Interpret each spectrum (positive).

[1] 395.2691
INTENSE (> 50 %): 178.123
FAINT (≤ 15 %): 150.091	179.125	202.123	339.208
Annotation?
Likely formula C25H34N2O2 ([M+H]+, ion C25H35N2O2+). Estimated probability 0.72. Observed at 4.9 min.
Peaks: 150.091 C9H12NO+; 178.123 C11H16NO+; 202.123 C13H16NO+

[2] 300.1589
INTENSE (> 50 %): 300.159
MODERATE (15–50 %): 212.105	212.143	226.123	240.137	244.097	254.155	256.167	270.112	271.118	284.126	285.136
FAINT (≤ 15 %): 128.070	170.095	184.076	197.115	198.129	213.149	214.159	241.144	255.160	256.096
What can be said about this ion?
Ion formula probably C18H22NO3+. Observed at 5.0 min.

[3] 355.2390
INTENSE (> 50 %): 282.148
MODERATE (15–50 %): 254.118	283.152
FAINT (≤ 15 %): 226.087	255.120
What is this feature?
Ion formula probably C22H31N2O2+. Estimated probability 0.70. Observed at 5.1 min.
Peaks: 226.087 C14H12NO2+; 254.118 C16H16NO2+; 282.148 C18H20NO2+ (loss of C4H11N)

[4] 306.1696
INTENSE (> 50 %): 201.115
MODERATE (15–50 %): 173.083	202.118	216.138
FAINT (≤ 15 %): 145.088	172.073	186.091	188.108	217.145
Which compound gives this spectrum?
Likely formula C17H23NO4 ([M+H]+, ion C17H24NO4+). This scan alone may not settle the call. Estimated probability 0.78. Observed at 5.2 min.
Peaks: 173.083 C11H11NO+•; 186.091 C12H12NO+; 188.108 C12H14NO+; 201.115 C13H15NO+•; 216.138 C14H18NO+ (loss of C3H6O3)

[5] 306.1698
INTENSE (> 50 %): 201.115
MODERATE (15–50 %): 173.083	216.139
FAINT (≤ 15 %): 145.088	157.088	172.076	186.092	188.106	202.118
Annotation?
Likely formula C17H23NO4 ([M+H]+, ion C17H24NO4+). This scan alone may not settle the call. Estimated probability 0.78. Observed at 5.3 min.
Peaks: 172.076 C11H10NO+; 173.083 C11H11NO+•; 186.092 C12H12NO+; 188.106 C12H14NO+; 201.115 C13H15NO+•; 216.139 C14H18NO+ (loss of C3H6O3)

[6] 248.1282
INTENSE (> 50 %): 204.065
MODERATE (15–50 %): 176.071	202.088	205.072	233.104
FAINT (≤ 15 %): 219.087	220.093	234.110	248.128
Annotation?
Likely formula C14H17NO3 ([M+H]+, ion C14H18NO3+). This scan alone may not settle the call. Estimated probability 0.86. Observed at 5.5 min.
Peaks: 176.071 C10H10NO2+ (loss of C4H8O); 204.065 C11H10NO3+ (loss of C3H8); 233.104 C13H15NO3+•; 248.128 C14H18NO3+ precursor

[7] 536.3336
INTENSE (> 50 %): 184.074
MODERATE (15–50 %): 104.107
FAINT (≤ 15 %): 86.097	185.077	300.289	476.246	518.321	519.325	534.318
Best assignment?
Composition C26H51NO8P+; not identified further. This scan alone may not settle the call. Observed at 5.9 min.

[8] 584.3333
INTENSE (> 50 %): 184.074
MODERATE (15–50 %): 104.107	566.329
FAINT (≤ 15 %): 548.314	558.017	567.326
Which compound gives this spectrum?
Likely formula C30H50NO8P ([M+H]+, ion C30H51NO8P+). Likely class: Glycerophospholipids. Estimated probability 0.93. Observed at 5.9 min.
Peaks: 104.107 C5H14NO+; 184.074 C5H15NO4P+; 548.314 C30H47NO6P+ (loss of 2 H2O)

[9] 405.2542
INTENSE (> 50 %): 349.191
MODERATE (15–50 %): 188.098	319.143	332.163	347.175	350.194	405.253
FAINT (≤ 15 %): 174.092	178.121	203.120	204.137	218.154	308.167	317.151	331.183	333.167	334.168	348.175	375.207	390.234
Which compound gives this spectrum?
Ion formula probably C26H33N2O2+. Another ion of the same compound would help confirm this. Estimated probability 0.81. Observed at 5.9 min.
Peaks: 174.092 C11H12NO+; 218.154 C14H20NO+; 319.143 C20H19N2O2+ (loss of C6H14); 332.163 C22H22NO2+ (loss of C4H11N); 347.175 C22H23N2O2+ (loss of C4H10); 349.191 C22H25N2O2+ (loss of C4H8); 375.207 C24H27N2O2+ (loss of C2H6); 405.253 C26H33N2O2+ precursor

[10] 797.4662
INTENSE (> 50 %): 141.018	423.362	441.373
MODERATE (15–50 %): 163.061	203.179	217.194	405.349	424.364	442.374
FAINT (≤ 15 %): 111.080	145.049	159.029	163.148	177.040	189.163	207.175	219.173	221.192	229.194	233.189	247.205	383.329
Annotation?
[M+H]+ of C42H68O14; a weak lead is Soyasaponin III, CC1(C)CC(O)C2(C)CCC3(C)C(=CCC4C5(C)CCC(OC6OC(C(=O)O)C(O)C(O)C6OC6OC(CO)C(O)C(O)C6O)C(C)(CO)C5CCC43C)C2C1 or something close to it. Likely class: Prenol lipids. Estimated probability 0.68. Observed at 5.9 min.
Peaks: 111.080 C7H11O+; 141.018 C6H5O4+; 145.049 C6H9O4+; 159.029 C6H7O5+; 163.061 C6H11O5+; 163.148 C12H19+; 177.040 C6H9O6+; 189.163 C14H21+; 203.179 C15H23+; 207.175 C14H23O+; 229.194 C17H25+; 247.205 C17H27O+; 383.329 C27H43O+; 423.362 C30H47O+; 441.373 C30H49O2+
Ranked candidates for C42H68O14 [M+H]+: Soyasaponin III, CC1(C)CC(O)C2(C)CCC3(C)C(=CCC4C5(C)CCC(OC6OC(C(=O)O)C(O)C(O)C6OC6OC(CO)C(O)C(O)C6O)C(C)(CO)C5CCC43C)C2C1, p=68%; CC1(C)CC2C3=CCC4C5(C)CCC(OC6OC(C(=O)O)C(O)C(O)C6OC6OC(CO)C(O)C(O)C6O)C(C)(CO)C5CCC4(C)C3(C)CCC2(C)CC1O, p=7%; none of these, p=25%

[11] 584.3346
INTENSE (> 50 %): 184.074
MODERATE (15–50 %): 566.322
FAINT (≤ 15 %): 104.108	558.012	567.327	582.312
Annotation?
Likely formula C30H50NO8P ([M+H]+, ion C30H51NO8P+). Likely class: Glycerophospholipids. Estimated probability 0.93. Observed at 5.9 min.
Peaks: 104.108 C5H14NO+; 184.074 C5H15NO4P+; 566.322 C30H49NO7P+ (loss of H2O)

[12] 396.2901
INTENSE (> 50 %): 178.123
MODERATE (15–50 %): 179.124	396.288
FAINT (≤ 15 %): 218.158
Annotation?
Likely formula C26H37NO2 ([M+H]+, ion C26H38NO2+). Estimated probability 0.86. Observed at 6.0 min.
Peaks: 178.123 C11H16NO+; 396.288 C26H38NO2+ precursor

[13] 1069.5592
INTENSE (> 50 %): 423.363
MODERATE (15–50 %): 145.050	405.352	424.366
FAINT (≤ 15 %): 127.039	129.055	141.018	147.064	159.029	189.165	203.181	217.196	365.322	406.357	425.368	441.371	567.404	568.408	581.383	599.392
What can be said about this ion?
Likely Soyasaponin bg, CC1=C(O)C(=O)CC(OC2CC(C)(C)CC3C4=CCC5C6(C)CCC(OC7OC(C(=O)O)C(O)C(O)C7OC7OC(CO)C(O)C(O)C7OC7OC(C)C(O)C(O)C7O)C(C)(CO)C6CCC5(C)C4(C)CCC23C)O1 or a close isomer (C54H84O21, [M+H]+). Estimated probability 0.72. Observed at 6.1 min.
Peaks: 127.039 C6H7O3+; 129.055 C6H9O3+; 141.018 C6H5O4+; 145.050 C6H9O4+; 147.064 C6H11O4+; 159.029 C6H7O5+; 217.196 C16H25+; 365.322 C27H41+; 405.352 C30H45+; 423.363 C30H47O+; 599.392 C36H55O7+
Ranked candidates for C54H84O21 [M+H]+: Soyasaponin bg, CC1=C(O)C(=O)CC(OC2CC(C)(C)CC3C4=CCC5C6(C)CCC(OC7OC(C(=O)O)C(O)C(O)C7OC7OC(CO)C(O)C(O)C7OC7OC(C)C(O)C(O)C7O)C(C)(CO)C6CCC5(C)C4(C)CCC23C)O1, p=72%; none of these, p=28%

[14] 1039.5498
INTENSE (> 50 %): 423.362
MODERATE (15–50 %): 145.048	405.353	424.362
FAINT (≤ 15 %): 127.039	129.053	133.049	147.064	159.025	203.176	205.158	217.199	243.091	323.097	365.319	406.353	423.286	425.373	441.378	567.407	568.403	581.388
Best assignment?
Ion formula probably C53H83O20+. Another ion of the same compound would help confirm this. Observed at 6.2 min.

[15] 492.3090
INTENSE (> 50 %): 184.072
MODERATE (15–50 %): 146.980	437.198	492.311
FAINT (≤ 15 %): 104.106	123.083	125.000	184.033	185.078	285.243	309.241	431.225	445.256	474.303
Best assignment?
Likely the lipid LPC 16:2 (C24H46NO7P, [M+H]+). This scan alone may not settle the call. Estimated probability 0.76. Observed at 6.3 min.
Peaks: 125.000 C2H6O4P+; 184.072 C5H15NO4P+; 285.243 C17H33O3+; 492.311 C24H47NO7P+ precursor

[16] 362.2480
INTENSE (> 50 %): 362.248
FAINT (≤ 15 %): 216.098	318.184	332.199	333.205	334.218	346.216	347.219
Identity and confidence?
Ion formula probably C25H32NO+. Estimated probability 0.70. Observed at 6.3 min.
Peaks: 318.184 C22H24NO+ (loss of C3H8); 332.199 C23H26NO+ (loss of C2H6); 334.218 C23H28NO+ (loss of C2H4); 346.216 C24H28NO+ (loss of CH4); 362.248 C25H32NO+ precursor

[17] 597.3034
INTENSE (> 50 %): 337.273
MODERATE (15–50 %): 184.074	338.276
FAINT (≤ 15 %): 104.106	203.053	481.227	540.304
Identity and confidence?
A weak lead: LPI 18:2, C27H49O12P, [M+H]+. Estimated probability 0.54. Observed at 6.5 min.
Peaks: 184.074 C9H12O4+•; 337.273 C21H37O3+

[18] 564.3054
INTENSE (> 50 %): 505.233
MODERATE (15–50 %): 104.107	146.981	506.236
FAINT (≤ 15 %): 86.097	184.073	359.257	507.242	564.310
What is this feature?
Likely the lipid LPC 20:5 (C28H48NO7P, [M+Na]+). Estimated probability 0.73. Observed at 6.6 min.
Peaks: 86.097 C5H12N+; 104.107 C5H14NO+; 146.981 C2H5NaO4P+; 505.233 C25H39NaO7P+ (loss of C3H9N); 564.310 C28H48NNaO7P+ precursor

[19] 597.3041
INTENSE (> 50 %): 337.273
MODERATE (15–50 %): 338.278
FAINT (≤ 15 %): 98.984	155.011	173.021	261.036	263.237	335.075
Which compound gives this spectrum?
A weak lead: LPI 18:2, C27H49O12P, [M+H]+. Estimated probability 0.67. Observed at 6.6 min.
Peaks: 98.984 H4O4P+; 155.011 C3H8O5P+; 173.021 C3H10O6P+; 261.036 C6H14O9P+; 263.237 C18H31O+; 335.075 C9H20O11P+; 337.273 C21H37O3+

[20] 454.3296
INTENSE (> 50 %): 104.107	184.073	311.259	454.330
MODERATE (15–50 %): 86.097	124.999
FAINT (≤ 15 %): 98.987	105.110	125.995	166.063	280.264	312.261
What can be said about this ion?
Likely the lipid LPC O-14:0 (C22H48NO6P, [M+H]+). Estimated probability 0.78. Observed at 6.6 min.
Peaks: 86.097 C5H12N+; 104.107 C5H14NO+; 125.995 CH5NO4P+; 166.063 C5H13NO3P+; 184.073 C5H15NO4P+; 311.259 C19H35O3+; 454.330 C22H49NO6P+ precursor

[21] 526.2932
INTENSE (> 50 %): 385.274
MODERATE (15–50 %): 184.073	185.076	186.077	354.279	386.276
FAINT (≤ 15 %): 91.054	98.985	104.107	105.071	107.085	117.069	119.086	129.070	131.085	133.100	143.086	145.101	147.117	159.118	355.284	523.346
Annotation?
Composition C27H45NO7P+; not identified further. This scan alone may not settle the call. Estimated probability 0.98. Observed at 6.8 min.
Peaks: 91.054 C7H7+; 98.985 H4O4P+; 104.107 C5H14NO+; 107.085 C8H11+; 117.069 C9H9+; 119.086 C9H11+; 129.070 C10H9+; 131.085 C10H11+; 143.086 C11H11+; 145.101 C11H13+; 147.117 C11H15+; 184.073 C5H15NO4P+; 354.279 C24H36NO+; 385.274 C25H37O3+

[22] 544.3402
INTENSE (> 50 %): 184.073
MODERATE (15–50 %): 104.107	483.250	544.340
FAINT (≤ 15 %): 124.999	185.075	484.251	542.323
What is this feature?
Likely the lipid LPC 20:4 (C28H50NO7P, [M+H]+). Estimated probability 0.73. Observed at 6.8 min.
Peaks: 104.107 C5H14NO+; 124.999 C2H6O4P+; 184.073 C5H15NO4P+; 544.340 C28H51NO7P+ precursor

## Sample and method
Source given for the study: food metagenome
MS platform: maXis
Study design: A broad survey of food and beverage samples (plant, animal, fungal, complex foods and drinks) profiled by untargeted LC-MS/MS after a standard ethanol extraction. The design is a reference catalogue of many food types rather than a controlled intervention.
Material: Fish_based_zoo
Setting: solid material, frozen
Method: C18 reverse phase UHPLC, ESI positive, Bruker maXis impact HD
Extract: ethanol-water (19:1)
Food category: food_source_complex
Title: GFOP - Food - Beverage - Data set 1
